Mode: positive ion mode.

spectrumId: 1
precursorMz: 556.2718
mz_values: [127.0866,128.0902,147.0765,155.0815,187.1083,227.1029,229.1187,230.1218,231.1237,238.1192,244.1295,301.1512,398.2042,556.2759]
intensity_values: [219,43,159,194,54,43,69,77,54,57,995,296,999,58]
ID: Candidate ion formulas, none certain: C22H42N3O13+ 0.75. Top candidate: [M+H]+ of C22H41N3O13. Assuming C22H42N3O13+: peaks explained: 244.1295 C10H18N3O4+, 238.1192 C11H16N3O3+, 231.1237 C11H19O5+, 229.1187 C10H17N2O4+, 227.1029 C10H15N2O4+, 187.1083 C8H15N2O3+, 147.0765 C5H11N2O3+. RT 55 s.

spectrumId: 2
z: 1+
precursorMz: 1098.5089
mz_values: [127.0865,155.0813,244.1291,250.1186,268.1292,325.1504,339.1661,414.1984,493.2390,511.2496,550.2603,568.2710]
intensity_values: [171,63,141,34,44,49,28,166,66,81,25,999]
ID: Unknown. RT 57 s.

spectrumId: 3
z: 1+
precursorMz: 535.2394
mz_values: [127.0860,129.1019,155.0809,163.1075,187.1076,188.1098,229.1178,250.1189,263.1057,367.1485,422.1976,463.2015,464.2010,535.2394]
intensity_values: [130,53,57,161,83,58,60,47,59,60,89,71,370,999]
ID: [M+K]+ of C21H36N8O6; a weak lead is Enterostatin, CC(N)C(=O)N1CCCC1C(=O)NCC(=O)N1CCCC1C(=O)NC(CCCNC(=N)N)C(=O)O or something close to it. Likely class: Polypeptides. This ion alone may not settle the call. RT 61 s.
Peak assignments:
m/z 535.2394 precursor
m/z 464.2010 C18H31KN7O5+
m/z 163.1075 C6H15N2O3+
m/z 129.1019 C6H13N2O+

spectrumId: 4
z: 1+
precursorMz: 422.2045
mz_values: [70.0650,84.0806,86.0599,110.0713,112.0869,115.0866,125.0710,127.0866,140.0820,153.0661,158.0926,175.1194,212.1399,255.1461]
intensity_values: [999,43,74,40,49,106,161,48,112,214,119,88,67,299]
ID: Ion formula probably C19H28N5O6+. This ion alone may not settle the call. RT 62 s.
Peak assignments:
m/z 255.1461 C11H19N4O3+
m/z 212.1399 C10H18N3O2+
m/z 175.1194 C6H15N4O2+
m/z 158.0926 C6H12N3O2+
m/z 153.0661 C7H9N2O2+
m/z 140.0820 C6H10N3O+
m/z 125.0710 C6H9N2O+
m/z 115.0866 C5H11N2O+
m/z 112.0869 C5H10N3+
m/z 110.0713 C5H8N3+
m/z 86.0599 C4H8NO+
m/z 84.0806 C5H10N+
m/z 70.0650 C4H8N+

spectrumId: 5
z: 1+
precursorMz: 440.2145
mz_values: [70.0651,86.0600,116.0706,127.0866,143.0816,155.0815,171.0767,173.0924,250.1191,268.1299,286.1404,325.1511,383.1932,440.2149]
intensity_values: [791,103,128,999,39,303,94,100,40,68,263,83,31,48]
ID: [M+H]+ of C19H29N5O7; a weak lead is NCC(=O)N1CCCC1C(=O)N1CC(O)CC1C(=O)NCC(=O)N1CCCC1C(=O)O or something close to it. RT 57 s.
Possible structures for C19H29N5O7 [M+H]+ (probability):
NCC(=O)N1CCCC1C(=O)N1CC(O)CC1C(=O)NCC(=O)N1CCCC1C(=O)O, p=70%
other, p=30%
Peak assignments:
m/z 440.2149 precursor
m/z 325.1511 C14H21N4O5+
m/z 286.1404 C12H20N3O5+
m/z 268.1299 C12H18N3O4+
m/z 250.1191 C12H16N3O3+
m/z 173.0924 C7H13N2O3+
m/z 171.0767 C7H11N2O3+
m/z 116.0706 C5H10NO2+
m/z 86.0600 C4H8NO+
m/z 70.0651 C4H8N+

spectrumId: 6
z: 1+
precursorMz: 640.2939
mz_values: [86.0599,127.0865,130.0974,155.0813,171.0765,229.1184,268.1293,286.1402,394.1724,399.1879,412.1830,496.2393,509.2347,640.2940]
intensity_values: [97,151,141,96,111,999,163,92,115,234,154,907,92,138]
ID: Ion C27H42N7O11+, likely [M+H]+ of C27H41N7O11; structure open. RT 58 s.
Peak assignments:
m/z 640.2940 precursor
m/z 509.2347 C22H33N6O8+
m/z 496.2393 C22H34N5O8+
m/z 268.1293 C12H18N3O4+
m/z 229.1184 C10H17N2O4+
m/z 171.0765 C7H11N2O3+
m/z 130.0974 C5H12N3O+
m/z 86.0599 C4H8NO+

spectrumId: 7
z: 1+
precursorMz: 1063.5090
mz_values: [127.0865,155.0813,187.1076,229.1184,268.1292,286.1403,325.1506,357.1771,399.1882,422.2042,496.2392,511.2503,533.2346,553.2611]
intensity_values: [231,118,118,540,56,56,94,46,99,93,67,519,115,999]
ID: No annotation. RT 56 s.

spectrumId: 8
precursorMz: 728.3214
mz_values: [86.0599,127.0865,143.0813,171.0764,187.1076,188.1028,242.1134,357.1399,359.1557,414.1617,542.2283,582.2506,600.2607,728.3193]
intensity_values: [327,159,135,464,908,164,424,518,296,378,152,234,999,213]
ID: Fragments with one fitting formula: 171.0764 C7H11N2O3+, 143.0813 C6H11N2O2+, 86.0599 C4H8NO+. RT 58 s.

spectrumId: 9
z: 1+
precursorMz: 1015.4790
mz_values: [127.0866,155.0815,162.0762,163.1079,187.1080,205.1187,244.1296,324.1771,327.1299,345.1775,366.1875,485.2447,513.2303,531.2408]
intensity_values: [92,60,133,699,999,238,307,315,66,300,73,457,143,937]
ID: Fragments with one fitting formula: 163.1079 C6H15N2O3+, 162.0762 C6H12NO4+. RT 58 s.

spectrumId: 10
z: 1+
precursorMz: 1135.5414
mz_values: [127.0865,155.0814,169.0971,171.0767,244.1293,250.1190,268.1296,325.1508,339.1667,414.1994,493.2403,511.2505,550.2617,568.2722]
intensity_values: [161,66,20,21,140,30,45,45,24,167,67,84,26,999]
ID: Ion formula probably C48H75N14O18+. This ion alone may not settle the call. Some main peaks are unassigned, so the spectrum may be mixed. RT 57 s.

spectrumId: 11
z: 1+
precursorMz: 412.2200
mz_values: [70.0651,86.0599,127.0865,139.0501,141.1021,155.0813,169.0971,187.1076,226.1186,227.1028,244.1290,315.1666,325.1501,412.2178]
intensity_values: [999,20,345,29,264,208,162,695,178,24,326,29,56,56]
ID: Ion C18H30N5O6+, likely [M+H]+ of C18H29N5O6; structure open. RT 59 s.
Possible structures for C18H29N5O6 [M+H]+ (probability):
CC(NC(=O)C1CCCN1C(=O)CNC(=O)C(C)NC(=O)C1CCCN1)C(=O)O (in silico), p=14%
other, p=86%
Peak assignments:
m/z 412.2178 precursor
m/z 325.1501 C14H21N4O5+
m/z 244.1290 C10H18N3O4+
m/z 226.1186 C10H16N3O3+
m/z 187.1076 C8H15N2O3+
m/z 169.0971 C8H13N2O2+
m/z 141.1021 C7H13N2O+
m/z 70.0651 C4H8N+

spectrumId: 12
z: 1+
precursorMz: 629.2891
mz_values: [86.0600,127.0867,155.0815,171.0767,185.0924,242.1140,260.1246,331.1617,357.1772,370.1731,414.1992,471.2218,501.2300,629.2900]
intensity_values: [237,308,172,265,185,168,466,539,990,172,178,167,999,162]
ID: Candidate ion formulas, none certain: C24H45N4O15+ 0.28. Fragments with one fitting formula: 171.0767 C7H11N2O3+, 86.0600 C4H8NO+. RT 55 s.

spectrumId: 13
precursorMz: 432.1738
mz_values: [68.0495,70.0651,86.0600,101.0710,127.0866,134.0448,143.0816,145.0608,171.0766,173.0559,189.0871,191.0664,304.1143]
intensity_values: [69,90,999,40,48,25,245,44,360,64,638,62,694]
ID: Candidate ion formulas, none certain: C16H26N5O9+ 0.14. Fragments with one fitting formula: 173.0559 C6H9N2O4+, 171.0766 C7H11N2O3+, 143.0816 C6H11N2O2+, 86.0600 C4H8NO+, 70.0651 C4H8N+, 68.0495 C4H6N+. RT 62 s.

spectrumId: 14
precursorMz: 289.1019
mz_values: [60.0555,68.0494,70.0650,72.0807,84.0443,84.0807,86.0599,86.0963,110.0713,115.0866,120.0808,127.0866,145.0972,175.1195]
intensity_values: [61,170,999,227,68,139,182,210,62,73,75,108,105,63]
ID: Fragments with one fitting formula: 145.0972 C6H13N2O2+, 120.0808 C8H10N+, 115.0866 C5H11N2O+, 110.0713 C5H8N3+, 86.0963 C5H12N+, 86.0599 C4H8NO+, 84.0807 C5H10N+, 84.0443 C4H6NO+, 72.0807 C4H10N+, 70.0650 C4H8N+, 68.0494 C4H6N+. Possible markers: 86.0963 (leucine or isoleucine immonium), 70.0650 (proline immonium). RT 62 s.

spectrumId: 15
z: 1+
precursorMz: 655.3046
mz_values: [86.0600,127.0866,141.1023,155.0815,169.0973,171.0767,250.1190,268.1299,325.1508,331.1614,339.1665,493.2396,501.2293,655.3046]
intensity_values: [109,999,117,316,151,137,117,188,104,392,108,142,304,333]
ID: Candidate ion formulas, none certain: C26H47N4O15+ 0.28. Fragments with one fitting formula: 171.0767 C7H11N2O3+, 169.0973 C8H13N2O2+, 141.1023 C7H13N2O+, 86.0600 C4H8NO+. RT 55 s.

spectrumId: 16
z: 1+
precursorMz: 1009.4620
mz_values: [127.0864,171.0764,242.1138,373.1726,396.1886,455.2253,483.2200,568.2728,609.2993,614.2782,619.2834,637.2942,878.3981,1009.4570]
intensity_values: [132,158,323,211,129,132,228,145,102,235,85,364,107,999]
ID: Fragments with one fitting formula: 171.0764 C7H11N2O3+. RT 56 s.

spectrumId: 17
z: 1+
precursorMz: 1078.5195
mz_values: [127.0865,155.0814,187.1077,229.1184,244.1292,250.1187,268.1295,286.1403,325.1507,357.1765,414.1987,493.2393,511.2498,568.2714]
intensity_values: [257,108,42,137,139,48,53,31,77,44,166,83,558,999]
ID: No annotation. RT 57 s.

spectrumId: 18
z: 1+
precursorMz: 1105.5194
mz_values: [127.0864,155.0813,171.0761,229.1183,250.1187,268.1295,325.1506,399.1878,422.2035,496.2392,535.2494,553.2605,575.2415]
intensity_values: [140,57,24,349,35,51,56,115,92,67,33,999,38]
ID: Composition C48H73N12O18+; not identified further. This ion alone may not settle the call. Some main peaks are unassigned, so the spectrum may be mixed. RT 56 s.

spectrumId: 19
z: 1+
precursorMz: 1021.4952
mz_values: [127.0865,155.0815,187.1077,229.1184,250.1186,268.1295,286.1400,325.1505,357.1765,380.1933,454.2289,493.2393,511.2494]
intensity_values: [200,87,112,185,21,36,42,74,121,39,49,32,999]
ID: Ion C44H69N12O16+, likely [2M+H]+ of C22H34N6O8; structure open. This ion alone may not settle the call. RT 58 s.
Peak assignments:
m/z 229.1184 C10H17N2O4+
m/z 187.1077 C8H15N2O3+

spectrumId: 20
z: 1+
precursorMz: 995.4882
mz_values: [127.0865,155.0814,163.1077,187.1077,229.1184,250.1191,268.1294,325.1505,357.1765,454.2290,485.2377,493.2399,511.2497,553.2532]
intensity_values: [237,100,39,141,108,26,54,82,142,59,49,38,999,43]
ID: Unassigned. RT 59 s.

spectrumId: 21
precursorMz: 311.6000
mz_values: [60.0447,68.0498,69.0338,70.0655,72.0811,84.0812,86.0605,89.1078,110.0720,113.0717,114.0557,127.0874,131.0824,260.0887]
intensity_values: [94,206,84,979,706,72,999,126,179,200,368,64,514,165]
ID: Fragments with one fitting formula: 89.1078 C4H13N2+, 86.0605 C4H8NO+, 84.0812 C5H10N+, 72.0811 C4H10N+, 70.0655 C4H8N+, 69.0338 C4H5O+, 68.0498 C4H6N+, 60.0447 C2H6NO+. Possible markers: 70.0655 (proline immonium). RT 61 s.

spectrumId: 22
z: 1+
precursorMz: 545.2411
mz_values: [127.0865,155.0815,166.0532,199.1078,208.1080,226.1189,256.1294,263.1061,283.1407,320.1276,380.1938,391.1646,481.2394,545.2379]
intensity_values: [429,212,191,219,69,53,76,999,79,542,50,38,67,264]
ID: Candidate ion formulas, none certain: C30H33N4O6+ 0.09. RT 56 s.

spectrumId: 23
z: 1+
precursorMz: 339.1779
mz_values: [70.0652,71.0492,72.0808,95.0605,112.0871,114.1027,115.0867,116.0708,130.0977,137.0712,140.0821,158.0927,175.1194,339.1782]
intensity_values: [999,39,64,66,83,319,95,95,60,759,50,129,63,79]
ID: Ion C14H23N6O4+, likely [M+H]+ of C14H22N6O4; structure open. RT 63 s.
Peak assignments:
m/z 339.1782 precursor
m/z 175.1194 C6H15N4O2+
m/z 158.0927 C6H12N3O2+
m/z 140.0821 C6H10N3O+
m/z 137.0712 C7H9N2O+
m/z 130.0977 C5H12N3O+
m/z 116.0708 C5H10NO2+
m/z 115.0867 C5H11N2O+
m/z 114.1027 C5H12N3+
m/z 112.0871 C5H10N3+
m/z 95.0605 C5H7N2+
m/z 72.0808 C4H10N+
m/z 70.0652 C4H8N+

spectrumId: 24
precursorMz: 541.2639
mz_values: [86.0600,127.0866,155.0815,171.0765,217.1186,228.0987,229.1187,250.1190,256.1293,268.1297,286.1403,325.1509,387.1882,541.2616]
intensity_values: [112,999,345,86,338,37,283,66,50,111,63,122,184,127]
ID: Candidate ion formulas, none certain: C26H38N4NaO7+ 0.13. Fragments with one fitting formula: 171.0765 C7H11N2O3+, 86.0600 C4H8NO+. RT 56 s.

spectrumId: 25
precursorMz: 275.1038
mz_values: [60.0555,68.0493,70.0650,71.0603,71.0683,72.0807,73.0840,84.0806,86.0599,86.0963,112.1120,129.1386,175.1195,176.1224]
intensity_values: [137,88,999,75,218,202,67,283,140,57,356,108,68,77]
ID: Fragments with one fitting formula: 86.0599 C4H8NO+, 84.0806 C5H10N+, 72.0807 C4H10N+, 71.0603 C3H7N2+, 70.0650 C4H8N+, 68.0493 C4H6N+. Possible markers: 84.0806 (lysine or pipecolate immonium), 70.0650 (proline immonium). RT 61 s.

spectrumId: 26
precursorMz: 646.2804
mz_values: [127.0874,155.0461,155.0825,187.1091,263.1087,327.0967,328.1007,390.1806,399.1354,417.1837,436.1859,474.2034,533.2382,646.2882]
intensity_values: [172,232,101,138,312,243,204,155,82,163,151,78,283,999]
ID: No annotation. RT 61 s.

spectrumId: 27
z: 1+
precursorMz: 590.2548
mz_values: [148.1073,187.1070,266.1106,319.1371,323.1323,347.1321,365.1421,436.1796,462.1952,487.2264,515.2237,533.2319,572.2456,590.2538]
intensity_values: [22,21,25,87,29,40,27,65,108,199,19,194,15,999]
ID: Ion C24H37N7NaO9+, likely [M+Na]+ of C24H37N7O9; structure open. RT 58 s.
Peak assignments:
m/z 590.2538 precursor
m/z 572.2456 C24H35N7NaO8+
m/z 533.2319 C22H34N6NaO8+
m/z 515.2237 C22H32N6NaO7+
m/z 487.2264 C21H32N6NaO6+
m/z 187.1070 C8H15N2O3+
m/z 148.1073 C5H14N3O2+

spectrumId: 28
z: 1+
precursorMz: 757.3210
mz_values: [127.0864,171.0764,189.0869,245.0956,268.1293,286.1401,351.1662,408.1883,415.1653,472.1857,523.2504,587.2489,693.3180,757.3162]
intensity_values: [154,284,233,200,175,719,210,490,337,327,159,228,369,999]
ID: Fragments with one fitting formula: 171.0764 C7H11N2O3+. RT 57 s.

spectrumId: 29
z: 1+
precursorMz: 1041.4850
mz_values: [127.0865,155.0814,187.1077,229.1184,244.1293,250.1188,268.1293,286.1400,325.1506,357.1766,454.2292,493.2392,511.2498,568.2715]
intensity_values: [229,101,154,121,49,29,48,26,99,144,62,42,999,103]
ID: Not annotated. RT 58 s.

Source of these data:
Organism or sample type: Burkholderia
MS platform: Orbitrap ID-X
Medium: 2S4G
Method: Orbitrap ID-X LC-MS/MS
Extract: XAD resin
Data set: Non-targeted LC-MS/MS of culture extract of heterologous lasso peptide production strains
